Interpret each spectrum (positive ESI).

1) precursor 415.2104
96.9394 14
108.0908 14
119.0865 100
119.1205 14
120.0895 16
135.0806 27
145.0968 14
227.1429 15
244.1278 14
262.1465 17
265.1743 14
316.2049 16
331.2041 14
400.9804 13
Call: Best ion formula, uncertain: C24H31O6+. Some main peaks are unassigned, so the spectrum may be mixed. Observed at 5.0 min.

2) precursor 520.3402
109.1028 9
111.1110 8
135.0064 8
184.0723 100
185.0748 16
186.0791 8
193.0802 8
204.1338 8
233.1108 10
311.9002 9
337.2682 28
339.2887 15 C21H39O3+
351.1551 8 C15H28O7P+
364.1548 9
Call: Best ion formula, uncertain: C26H51NO7P+. Likely class: Glycerophospholipids. (p = 0.60). Observed at 5.4 min.

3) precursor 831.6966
120.0821 12
124.0832 11
144.0668 11 C9H8N2+•
184.0724 100
187.1387 12
213.0944 10
216.0956 13
231.1695 11 C11H23N2O3+
249.1167 11
267.1254 17
290.1340 12 C9H25NO7P+
387.7294 11
600.8333 12
633.2984 11
Call: Tentatively the lipid SM 42:0;O4 (C47H97N2O8P, [M+H-H2O]+). A better scan would help confirm this. (p = 0.65). Observed at 5.2 min.

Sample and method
Organism: Homo sapiens
Mass spectrometer: maXis
Material: cystic fibrosis sputum
Clinical group: cystic fibrosis
Treatment: uncultured sputum
Title: WinCF pH Experiment Dec 2015
Keywords: Cystic Fibrosis
Repository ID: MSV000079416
